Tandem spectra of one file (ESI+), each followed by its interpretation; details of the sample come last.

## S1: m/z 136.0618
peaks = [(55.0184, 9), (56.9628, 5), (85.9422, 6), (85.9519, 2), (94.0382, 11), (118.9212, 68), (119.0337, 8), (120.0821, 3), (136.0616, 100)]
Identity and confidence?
The ion is C5H6N5+. RT 2.1 min.

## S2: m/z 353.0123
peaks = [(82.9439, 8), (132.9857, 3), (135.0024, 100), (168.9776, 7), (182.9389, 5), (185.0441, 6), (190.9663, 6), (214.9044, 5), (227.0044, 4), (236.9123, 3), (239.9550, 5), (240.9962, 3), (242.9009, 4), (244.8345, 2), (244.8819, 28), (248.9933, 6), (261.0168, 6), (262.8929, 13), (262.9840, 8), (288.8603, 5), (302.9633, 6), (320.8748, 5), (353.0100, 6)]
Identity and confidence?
Likely inorganic or metal-containing ion. RT 2.0 min.

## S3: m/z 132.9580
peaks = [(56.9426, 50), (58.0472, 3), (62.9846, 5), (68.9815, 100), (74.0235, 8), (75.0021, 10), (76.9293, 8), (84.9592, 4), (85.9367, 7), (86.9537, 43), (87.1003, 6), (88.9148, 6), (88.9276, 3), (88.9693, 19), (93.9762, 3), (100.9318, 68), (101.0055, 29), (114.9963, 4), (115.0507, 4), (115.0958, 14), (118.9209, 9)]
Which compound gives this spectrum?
Likely inorganic or metal-containing ion. RT 2.2 min.

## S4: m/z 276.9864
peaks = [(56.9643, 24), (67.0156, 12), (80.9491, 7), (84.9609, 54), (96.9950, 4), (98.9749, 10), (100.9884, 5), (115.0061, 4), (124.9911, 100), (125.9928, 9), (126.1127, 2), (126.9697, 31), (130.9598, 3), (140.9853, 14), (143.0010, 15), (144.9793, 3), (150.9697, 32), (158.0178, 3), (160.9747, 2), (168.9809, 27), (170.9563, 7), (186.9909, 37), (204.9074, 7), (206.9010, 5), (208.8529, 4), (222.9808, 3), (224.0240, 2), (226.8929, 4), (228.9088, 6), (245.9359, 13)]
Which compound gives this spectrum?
Likely inorganic or metal-containing ion. RT 2.3 min.

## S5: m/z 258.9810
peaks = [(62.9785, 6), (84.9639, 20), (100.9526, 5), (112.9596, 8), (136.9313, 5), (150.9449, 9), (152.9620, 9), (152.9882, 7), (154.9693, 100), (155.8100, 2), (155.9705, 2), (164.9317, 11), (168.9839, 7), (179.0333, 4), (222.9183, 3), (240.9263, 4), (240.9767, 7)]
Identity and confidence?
Likely inorganic or metal-containing ion. RT 2.3 min.

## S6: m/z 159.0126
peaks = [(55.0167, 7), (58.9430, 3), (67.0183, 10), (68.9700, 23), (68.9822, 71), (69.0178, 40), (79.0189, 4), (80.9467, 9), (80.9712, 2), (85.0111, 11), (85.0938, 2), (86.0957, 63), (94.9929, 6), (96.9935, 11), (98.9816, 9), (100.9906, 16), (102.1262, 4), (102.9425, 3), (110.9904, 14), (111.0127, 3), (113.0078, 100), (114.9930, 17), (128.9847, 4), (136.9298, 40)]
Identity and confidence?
Losses from the precursor: CH2O2 to 113.0078, C2H2O3 to 85.0111. RT 2.0 min.

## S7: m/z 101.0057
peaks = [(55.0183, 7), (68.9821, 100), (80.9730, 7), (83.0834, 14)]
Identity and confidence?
Likely inorganic or metal-containing ion. A better scan would help confirm this. RT 2.3 min.

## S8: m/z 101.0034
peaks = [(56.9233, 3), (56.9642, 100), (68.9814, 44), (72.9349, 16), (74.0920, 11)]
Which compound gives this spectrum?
Likely inorganic or metal-containing ion. RT 2.0 min.

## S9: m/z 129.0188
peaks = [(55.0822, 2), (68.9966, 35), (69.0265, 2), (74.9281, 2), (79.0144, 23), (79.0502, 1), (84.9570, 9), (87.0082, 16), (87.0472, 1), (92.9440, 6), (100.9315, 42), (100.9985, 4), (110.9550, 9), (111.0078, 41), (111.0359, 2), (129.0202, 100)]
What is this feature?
Losses from the precursor: H2O to 111.0078, C2H2O to 87.0082, C2H4O2 to 68.9966. RT 2.3 min.

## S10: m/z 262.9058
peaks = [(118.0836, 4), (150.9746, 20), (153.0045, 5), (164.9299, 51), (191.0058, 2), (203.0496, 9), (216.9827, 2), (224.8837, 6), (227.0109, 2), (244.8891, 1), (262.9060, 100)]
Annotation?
Likely inorganic or metal-containing ion. A better scan would help confirm this. RT 2.0 min.

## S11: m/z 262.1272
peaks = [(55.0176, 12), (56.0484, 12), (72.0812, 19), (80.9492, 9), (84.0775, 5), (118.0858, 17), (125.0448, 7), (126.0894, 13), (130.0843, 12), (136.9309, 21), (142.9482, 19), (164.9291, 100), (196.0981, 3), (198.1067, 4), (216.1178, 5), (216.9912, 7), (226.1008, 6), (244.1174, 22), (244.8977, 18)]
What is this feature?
Tentative composition C11H20NO6+. A better scan would help confirm this. Some main peaks are unassigned, so the spectrum may be mixed. RT 2.0 min.

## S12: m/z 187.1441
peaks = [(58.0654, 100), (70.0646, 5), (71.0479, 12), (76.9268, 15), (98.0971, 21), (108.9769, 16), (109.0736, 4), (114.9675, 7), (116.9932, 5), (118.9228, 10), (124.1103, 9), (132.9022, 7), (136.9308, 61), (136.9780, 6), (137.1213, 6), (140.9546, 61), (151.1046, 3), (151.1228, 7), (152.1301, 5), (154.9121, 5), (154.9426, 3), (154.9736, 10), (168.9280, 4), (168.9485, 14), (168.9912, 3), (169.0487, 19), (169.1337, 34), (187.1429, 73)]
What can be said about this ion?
Tentative composition C9H19N2O2+. RT 2.3 min.

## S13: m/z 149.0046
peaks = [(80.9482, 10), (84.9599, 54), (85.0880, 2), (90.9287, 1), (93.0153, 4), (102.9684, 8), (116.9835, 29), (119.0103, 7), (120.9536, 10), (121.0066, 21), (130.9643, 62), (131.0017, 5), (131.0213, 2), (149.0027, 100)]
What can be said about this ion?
Likely inorganic or metal-containing ion. RT 2.1 min.

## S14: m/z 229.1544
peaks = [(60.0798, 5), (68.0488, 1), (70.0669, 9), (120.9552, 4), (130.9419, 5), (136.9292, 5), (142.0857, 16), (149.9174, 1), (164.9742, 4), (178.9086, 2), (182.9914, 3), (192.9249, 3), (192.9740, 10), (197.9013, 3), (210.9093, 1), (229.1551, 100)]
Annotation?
The ion is C11H21N2O3+. A better scan would help confirm this. RT 2.1 min.

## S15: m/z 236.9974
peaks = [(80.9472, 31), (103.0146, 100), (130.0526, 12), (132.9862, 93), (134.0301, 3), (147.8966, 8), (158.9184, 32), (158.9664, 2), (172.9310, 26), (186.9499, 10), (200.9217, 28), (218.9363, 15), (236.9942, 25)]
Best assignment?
Likely inorganic or metal-containing ion. A better scan would help confirm this. RT 2.3 min.

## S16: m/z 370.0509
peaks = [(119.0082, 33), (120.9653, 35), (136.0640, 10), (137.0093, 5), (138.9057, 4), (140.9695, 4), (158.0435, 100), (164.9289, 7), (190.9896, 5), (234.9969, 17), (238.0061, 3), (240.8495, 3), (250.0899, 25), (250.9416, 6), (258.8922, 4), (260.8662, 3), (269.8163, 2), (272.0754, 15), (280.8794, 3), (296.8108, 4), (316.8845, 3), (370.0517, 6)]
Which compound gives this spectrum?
[M+Na]+ of C10H14N5O7P; best candidate, uncertain: adenosine 5'-monophosphate, Nc1ncnc2c1ncn2C1OC(COP(=O)(O)O)C(O)C1O. Likely class: Purine nucleotides. RT 2.1 min.
Annotated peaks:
119.0082 C2H3N2O4+
250.0899 C8H13N5NaO3+
272.0754 C10H11N5NaO3+ loss of H3PO4
370.0517 C10H14N5NaO7P+ (precursor)
Candidates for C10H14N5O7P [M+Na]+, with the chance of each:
adenosine 5'-monophosphate, Nc1ncnc2c1ncn2C1OC(COP(=O)(O)O)C(O)C1O 0.68
3'-AMP, Nc1ncnc2c1ncn2C1OC(CO)C(OP(=O)(O)O)C1O 0.03
something else 0.29

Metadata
Sample origin: Mus musculus
Acquired on: 6545 Q-TOF LC/MS
Extract: chloroform-methanol-water (1:3:1)
Health: ARDS model
Material: bronchoalveolar lavage fluid
Treatment: LPS ARDS plus IL10 engineered EVs
Latitude and longitude as deposited: 40.00 N, 83.02 W
Study: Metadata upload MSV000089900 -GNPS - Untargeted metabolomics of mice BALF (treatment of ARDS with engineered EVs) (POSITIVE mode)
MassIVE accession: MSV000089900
